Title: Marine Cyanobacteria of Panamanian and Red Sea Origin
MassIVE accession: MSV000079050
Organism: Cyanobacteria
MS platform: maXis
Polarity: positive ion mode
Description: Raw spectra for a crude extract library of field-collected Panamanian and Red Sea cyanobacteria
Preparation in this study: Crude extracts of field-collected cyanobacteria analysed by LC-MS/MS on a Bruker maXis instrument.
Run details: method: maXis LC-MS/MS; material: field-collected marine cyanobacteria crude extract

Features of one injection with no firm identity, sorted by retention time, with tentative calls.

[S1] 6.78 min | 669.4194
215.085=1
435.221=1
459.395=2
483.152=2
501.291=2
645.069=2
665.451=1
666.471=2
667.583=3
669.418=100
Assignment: Ion formula C34H62NaO11+; adduct and structure open. This ion alone may not settle the call.

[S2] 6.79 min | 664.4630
147.079=9 (C10H11O+)
163.145=13
165.088=13
177.110=12 (C8H17O4+)
220.119=12 (C9H18NO5+)
233.188=24 (C16H25O+)
234.188=14 (C15H24NO+)
259.199=10
271.180=12
277.227=9
278.214=8 (C17H28NO2+)
509.468=14
529.082=14
647.432=15 (C34H63O11+ (NH3 lost))
664.461=100 (C34H66NO11+ (precursor))
Assignment: Ion formula C34H66NO11+; adduct and structure open. Likely class: Benzene and substituted derivatives. A better scan would help confirm this.

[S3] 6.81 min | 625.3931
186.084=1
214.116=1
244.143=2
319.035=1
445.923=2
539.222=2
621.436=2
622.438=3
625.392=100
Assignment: Ion formula C32H58NaO10+; adduct and structure open. This ion alone may not settle the call.

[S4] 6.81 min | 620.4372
133.083=19
147.085=12
165.087=15
237.195=12
243.029=12
247.207=13 (C17H27O+)
277.214=12 (C18H29O2+)
323.149=12 (C17H23O6+)
361.321=12
416.303=12 (C22H42NO6+)
450.211=9
600.389=12
603.409=34 (C32H59O10+ (NH3 lost))
604.416=34
620.434=100 (C32H62NO10+ (precursor))
Assignment: Ion formula C32H62NO10+; adduct and structure open. A better scan would help confirm this.

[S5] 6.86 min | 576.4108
103.857=8
121.063=13
133.084=13
147.085=7
166.091=9
177.116=8
233.188=30 (C16H25O+ from *CCOc1ccc(C(C)(C)CC(C)(C)C)cc1)
234.203=6
277.214=16 (C18H29O2+ from *CCOCCOc1ccc(C(C)(C)CC(C)(C)C)cc1)
278.219=9
321.242=7
322.245=6
442.160=9
447.257=12 (C22H39O9+ from *c1ccc(OCCOCCOCCOCCOCCOCCOCCOCCO)cc1)
471.344=7
559.381=50 (C30H55O9+ (NH3 lost))
560.389=20
576.410=100 (C30H58NO9+ (precursor))
Assignment: [M+NH4]+ of C30H54O9, probably Anapoe-X-114, CC(C)(C)CC(C)(C)c1ccc(OCCOCCOCCOCCOCCOCCOCCOCCO)cc1.
Ranked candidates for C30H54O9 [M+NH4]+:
Anapoe-X-114, CC(C)(C)CC(C)(C)c1ccc(OCCOCCOCCOCCOCCOCCOCCOCCO)cc1: 0.72
CCCCCCCCc1ccc(OCCOCCOCCOCCOCCOCCOCCOCCO)cc1: 0.04
something else: 0.24

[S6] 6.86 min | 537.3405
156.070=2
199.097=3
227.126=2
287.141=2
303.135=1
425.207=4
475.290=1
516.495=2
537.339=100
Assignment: Best ion formula, uncertain: C28H50NaO8+. A better scan would help confirm this.

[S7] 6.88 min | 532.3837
91.055=7 (C7H7+)
121.067=21
147.075=9
165.089=5
177.112=19
233.186=17
234.194=8
277.211=16
278.221=5
315.193=6
321.255=7
358.066=7
395.335=7
403.231=12 (C20H35O8+)
423.136=7
432.015=9
462.478=7
515.357=47 (C28H51O8+ (NH3 lost))
516.362=19
532.386=100 (C28H54NO8+ (precursor))
Assignment: [M+NH4]+ of C28H50O8; best candidate, uncertain: CC(C)(C)CC(C)(C)c1ccc(OCCOCCOCCOCCOCCOCCOCCO)cc1. A better scan would help confirm this.
Ranked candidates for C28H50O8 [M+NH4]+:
CC(C)(C)CC(C)(C)c1ccc(OCCOCCOCCOCCOCCOCCOCCO)cc1: 0.69
CCCCCC(C)(C)c1ccc(OCCOCCOCCOCCOCCOCCOCCO)cc1: 0.03
something else: 0.28

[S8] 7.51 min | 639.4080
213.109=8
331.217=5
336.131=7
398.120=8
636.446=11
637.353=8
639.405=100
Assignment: Best ion formula, uncertain: C33H60NaO10+. This ion alone may not settle the call.

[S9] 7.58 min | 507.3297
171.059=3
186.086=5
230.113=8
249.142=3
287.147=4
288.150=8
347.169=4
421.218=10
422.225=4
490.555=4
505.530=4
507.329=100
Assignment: Best ion formula, uncertain: C29H47O7+. A better scan would help confirm this.

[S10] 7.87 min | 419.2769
124.051=4
127.037=4
142.061=9
168.911=4
171.061=4
199.096=3 (C10H15O4+)
293.135=10 (C16H21O5+)
319.223=3 (C20H31O3+)
333.161=2
356.708=4
385.236=3 (C24H33O4+ (CH6O lost))
419.275=100 (C25H39O5+ (precursor))
Assignment: Best ion formula, uncertain: C25H39O5+.
Ranked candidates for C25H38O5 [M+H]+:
CCCCCCCCCC(=O)Oc1ccc(C=O)cc1OC(=O)CCCCCCC: 0.11
something else: 0.89

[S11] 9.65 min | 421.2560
107.051=3 (C4H8FO2+)
125.061=2
135.042=2
153.056=15 (C8H9O3+)
153.081=3
154.049=3
171.060=4
171.141=5
227.127=2 (C13H17F2O+)
309.129=4 (C17H19F2O3+)
361.228=3
395.157=3
419.265=2
421.257=100 (C25H35F2O3+ (precursor))
Assignment: [M+H]+ of C25H34F2O3, probably CC(C=CC=C(C)c1cc(C(C)(C)C)cc(C(C)(C)C)c1OCC(F)F)=CC(=O)O. A better scan would help confirm this.
Ranked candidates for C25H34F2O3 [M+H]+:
CC(C=CC=C(C)c1cc(C(C)(C)C)cc(C(C)(C)C)c1OCC(F)F)=CC(=O)O: 0.80
something else: 0.20

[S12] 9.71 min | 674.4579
147.153=37
219.173=45 (C15H23O+)
267.125=85
268.128=63
323.182=100
345.201=34
379.247=48 (C22H35O5+)
393.242=33
415.170=48
472.243=24
489.249=48 (C27H37O8+)
527.311=47
545.308=47 (C31H45O8+)
546.318=23
547.318=27
601.372=31 (C35H53O8+ (C4H11N lost))
672.435=26
Assignment: Best ion formula, uncertain: C39H64NO8+. A better scan would help confirm this.

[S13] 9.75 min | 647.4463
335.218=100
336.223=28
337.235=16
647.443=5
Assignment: Best ion formula, uncertain: C36H64NaO8+. A better scan would help confirm this.

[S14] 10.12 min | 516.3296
95.080=9
105.071=5 (C8H9+)
109.099=4
123.115=5
137.129=5
143.015=6
174.130=4
175.114=5
176.028=6
193.118=9 (C10H18NaO2+)
202.128=16
203.124=4
213.070=4 (C17H9+)
220.131=4
221.116=5
230.120=6 (C14H16NO2+)
237.020=5
239.239=11 (C16H31O+)
240.240=7
248.127=15
249.136=9
257.247=17 (C16H33O2+)
258.244=12 (C15H32NO2+)
266.143=6
275.255=5
276.159=4
276.285=5
344.179=9
345.186=4
404.197=12
457.309=8
479.313=6
500.263=6
513.237=4
516.329=100 (C28H47NNaO6+ (precursor))
Assignment: C28H47NNaO6+; most likely C28H47NO6 as [M+Na]+. No structure assigned. A better scan would help confirm this.

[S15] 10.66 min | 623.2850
135.071=6
140.065=5
175.074=5
228.140=6 (C15H18NO+)
229.158=4 (C16H21O+)
234.145=5 (C9H20N3O4+)
246.148=4 (C15H20NO2+)
320.145=15 (C24H18N+)
326.192=5 (C24H24N+)
338.158=5 (C17H24NO6+)
420.232=3
435.214=9
449.234=7
450.236=5 (C26H32N3O4+)
452.311=5
463.210=11
464.225=5 (C31H30NO3+)
477.225=8
478.236=8
479.244=4
522.217=4 (C35H28N3O2+)
535.235=10 (C32H31N4O4+ (C4H8O2 lost))
536.226=5
545.256=6 (C34H33N4O3+ (C2H6O3 lost))
547.262=5 (C35H35N2O4+ (CH4N2O2 lost))
548.875=5
549.253=5 (C33H33N4O4+ (C3H6O2 lost))
550.258=60 (C35H36NO5+ (CH3N3O lost))
551.260=23
552.263=10
595.256=9 (C34H35N4O6+ (C2H4 lost))
596.223=4
605.263=5
606.281=9
621.499=4
623.283=100 (C36H39N4O6+ (precursor))
Assignment: C36H39N4O6+; most likely C36H38N4O6 as [M+H]+. No structure assigned. A better scan would help confirm this.

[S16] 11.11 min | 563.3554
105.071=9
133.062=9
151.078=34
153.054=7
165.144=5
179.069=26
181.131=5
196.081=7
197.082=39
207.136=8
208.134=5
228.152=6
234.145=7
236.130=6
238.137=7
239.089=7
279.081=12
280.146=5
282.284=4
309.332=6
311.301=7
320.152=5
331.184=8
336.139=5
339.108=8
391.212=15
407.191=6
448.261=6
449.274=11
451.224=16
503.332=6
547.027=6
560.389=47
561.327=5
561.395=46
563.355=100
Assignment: Best ion formula, uncertain: C30H52NaO8+.
